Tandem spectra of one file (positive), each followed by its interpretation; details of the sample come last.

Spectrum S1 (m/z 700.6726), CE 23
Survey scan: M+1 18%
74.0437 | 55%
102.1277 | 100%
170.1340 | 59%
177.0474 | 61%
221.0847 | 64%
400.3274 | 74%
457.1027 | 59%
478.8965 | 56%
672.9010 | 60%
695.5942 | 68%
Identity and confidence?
Ion formula probably C43H88NO5+. What was isolated is the M+2 isotope of that ion. Retention time: 9.0 min.

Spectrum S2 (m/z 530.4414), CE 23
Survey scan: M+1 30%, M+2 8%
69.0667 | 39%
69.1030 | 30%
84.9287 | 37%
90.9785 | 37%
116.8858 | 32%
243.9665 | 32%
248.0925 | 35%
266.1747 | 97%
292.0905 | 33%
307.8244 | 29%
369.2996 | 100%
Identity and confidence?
Main product ions: 369.2996 C22H41O4+, 266.1747 C15H24NO3+. Ion formula probably C30H60NO6+. Much of the strong signal is not assigned to this ion. Retention time: 9.0 min.

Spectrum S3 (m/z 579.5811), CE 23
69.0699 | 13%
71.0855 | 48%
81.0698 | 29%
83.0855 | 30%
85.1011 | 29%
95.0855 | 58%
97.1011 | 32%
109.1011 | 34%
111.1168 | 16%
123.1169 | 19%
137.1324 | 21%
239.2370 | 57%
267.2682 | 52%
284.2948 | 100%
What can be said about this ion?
Peaks explained: 284.2948 C18H38NO+, 267.2682 C18H35O+, 239.2370 C16H31O+, 95.0855 C7H11+. Ion formula probably C37H75N2O2+. Estimated probability 0.59. The spectrum may be mixed. Retention time: 9.0 min.
Candidates for C37H74N2O2 [M+H]+, with the chance of each: N-[(octadecanoylamino)methyl]octadecanamide, CCCCCCCCCCCCCCCCCC(=O)NCNC(=O)CCCCCCCCCCCCCCCCC (39%); CC(C)CCCCCCCCCCCCCCC(=O)NCNC(=O)CCCCCCCCCCCCCCC(C)C (7%); not listed (54%)

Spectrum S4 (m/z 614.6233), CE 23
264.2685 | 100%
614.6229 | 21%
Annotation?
Likely formula C42H83NO3 ([M+H-2H2O]+, ion C42H80NO+). Estimated probability 0.76. The spectrum may be mixed. Retention time: 9.3 min.

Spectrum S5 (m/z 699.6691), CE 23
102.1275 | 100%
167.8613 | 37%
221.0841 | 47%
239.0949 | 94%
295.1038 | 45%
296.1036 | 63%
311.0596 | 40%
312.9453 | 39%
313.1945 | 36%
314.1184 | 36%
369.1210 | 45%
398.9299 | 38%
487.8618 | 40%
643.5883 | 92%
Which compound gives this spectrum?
Ion formula probably C43H88NO5+. What was isolated is the M+1 isotope of that ion. The spectrum may be mixed. Retention time: 9.5 min.

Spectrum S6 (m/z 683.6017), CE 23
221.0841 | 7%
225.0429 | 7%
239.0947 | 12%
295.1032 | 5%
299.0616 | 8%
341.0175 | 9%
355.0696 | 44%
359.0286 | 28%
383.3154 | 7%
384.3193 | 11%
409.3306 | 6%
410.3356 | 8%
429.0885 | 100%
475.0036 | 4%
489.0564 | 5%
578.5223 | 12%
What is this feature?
Composition C41H80NO6+; not identified further. What was isolated is the M+1 isotope of that ion. The spectrum may be mixed. Retention time: 9.6 min.

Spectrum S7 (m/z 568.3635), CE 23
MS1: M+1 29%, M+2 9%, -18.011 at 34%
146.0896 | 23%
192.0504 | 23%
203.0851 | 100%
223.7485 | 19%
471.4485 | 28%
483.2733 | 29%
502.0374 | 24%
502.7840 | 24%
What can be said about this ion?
Formula candidates: C34H50NO6+ (45% of fragment height). If C34H50NO6+: assigned ions: 483.2733 C29H39O6+, 203.0851 C16H11+, 192.0504 C6H10NO6+. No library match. Retention time: 9.7 min.

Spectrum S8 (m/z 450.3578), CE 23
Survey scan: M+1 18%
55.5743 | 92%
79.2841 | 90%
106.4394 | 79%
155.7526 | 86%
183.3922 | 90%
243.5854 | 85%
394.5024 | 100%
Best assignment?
Ion formula probably C27H48NO4+. This scan alone may not settle the call. Much of the strong signal is not assigned to this ion. Retention time: 9.7 min.

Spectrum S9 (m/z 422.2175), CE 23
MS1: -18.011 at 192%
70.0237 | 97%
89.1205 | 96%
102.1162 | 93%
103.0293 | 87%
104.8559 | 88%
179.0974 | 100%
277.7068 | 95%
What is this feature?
Ion formula probably C22H32NO7+. This ion alone may not settle the call. Much of the strong signal is not assigned to this ion. Retention time: 9.8 min.

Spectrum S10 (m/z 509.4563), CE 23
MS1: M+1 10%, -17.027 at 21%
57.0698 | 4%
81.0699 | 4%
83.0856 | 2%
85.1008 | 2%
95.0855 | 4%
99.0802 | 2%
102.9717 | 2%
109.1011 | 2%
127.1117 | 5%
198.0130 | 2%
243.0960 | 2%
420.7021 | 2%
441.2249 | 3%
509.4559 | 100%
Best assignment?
Fragments: 127.1117 C8H15O+, 95.0855 C7H11+, 81.0699 C6H9+, 57.0698 C4H9+. Ion formula probably C32H61O4+. Estimated probability 0.51. Retention time: 9.9 min.

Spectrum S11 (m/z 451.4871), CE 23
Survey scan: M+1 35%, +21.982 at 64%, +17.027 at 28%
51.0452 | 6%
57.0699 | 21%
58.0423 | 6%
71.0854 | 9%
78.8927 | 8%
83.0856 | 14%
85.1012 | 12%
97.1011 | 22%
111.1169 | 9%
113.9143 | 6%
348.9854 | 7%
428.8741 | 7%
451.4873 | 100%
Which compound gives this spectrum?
Likely formula C31H62O ([M+H]+, ion C31H63O+). Estimated probability 0.88. Retention time: 10.0 min.
Candidates for C31H62O [M+H]+, with the chance of each: hentriacontan-6-one, CCCCCCCCCCCCCCCCCCCCCCCCCC(=O)CCCCC (6%); hentriacontan-8-one, CCCCCCCCCCCCCCCCCCCCCCCC(=O)CCCCCCC (5%); not listed (89%)

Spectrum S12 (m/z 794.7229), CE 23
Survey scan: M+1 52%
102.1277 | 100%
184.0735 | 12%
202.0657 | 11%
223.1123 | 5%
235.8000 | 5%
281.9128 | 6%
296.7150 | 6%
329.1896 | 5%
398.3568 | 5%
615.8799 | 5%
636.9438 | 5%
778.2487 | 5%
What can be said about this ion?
Fragment formulas: 223.1123 C16H15O+, 102.1277 C6H16N+. Ion formula probably C49H96NO6+. Estimated probability 0.80. Retention time: 10.1 min.

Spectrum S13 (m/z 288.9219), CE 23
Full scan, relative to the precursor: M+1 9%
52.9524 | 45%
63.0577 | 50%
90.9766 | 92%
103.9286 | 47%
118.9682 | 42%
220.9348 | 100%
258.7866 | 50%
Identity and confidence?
Reads as inorganic or metal-containing ion. Estimated probability 0.65. Retention time: 10.1 min.

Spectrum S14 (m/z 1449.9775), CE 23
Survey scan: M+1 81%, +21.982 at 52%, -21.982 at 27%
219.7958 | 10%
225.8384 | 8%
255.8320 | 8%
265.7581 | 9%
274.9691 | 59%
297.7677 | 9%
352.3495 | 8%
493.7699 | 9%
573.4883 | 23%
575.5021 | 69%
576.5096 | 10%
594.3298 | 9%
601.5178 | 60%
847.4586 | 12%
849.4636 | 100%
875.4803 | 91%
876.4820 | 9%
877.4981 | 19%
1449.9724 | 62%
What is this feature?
Ion formula probably C79H144NaO17P2+. Much of the strong signal is not assigned to this ion. Retention time: 10.4 min.

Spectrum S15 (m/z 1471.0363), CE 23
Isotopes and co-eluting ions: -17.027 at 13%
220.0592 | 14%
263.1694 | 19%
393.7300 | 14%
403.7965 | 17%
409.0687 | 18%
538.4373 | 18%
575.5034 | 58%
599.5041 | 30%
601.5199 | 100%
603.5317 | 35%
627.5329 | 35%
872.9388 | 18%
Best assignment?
Ion formula probably C81H150NO17P2+. Much of the strong signal is not assigned to this ion. Retention time: 10.5 min.

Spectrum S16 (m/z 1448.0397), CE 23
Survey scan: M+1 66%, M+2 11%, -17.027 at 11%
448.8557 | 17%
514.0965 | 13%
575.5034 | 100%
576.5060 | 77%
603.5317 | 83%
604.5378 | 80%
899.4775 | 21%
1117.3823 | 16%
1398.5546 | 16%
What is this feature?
Composition C79H150NO17P2+; not identified further. What was isolated is the M+1 isotope of that ion. Retention time: 10.6 min.

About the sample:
Species: Homo sapiens
MS platform: Thermo Orbitrap Exploris 240
Treatment: HCMV infection (TB40/E-GFP)
Strain: HFF-hTERT fibroblasts
Material: cultured fibroblast cells
Time: 24 hours post infection
Sample: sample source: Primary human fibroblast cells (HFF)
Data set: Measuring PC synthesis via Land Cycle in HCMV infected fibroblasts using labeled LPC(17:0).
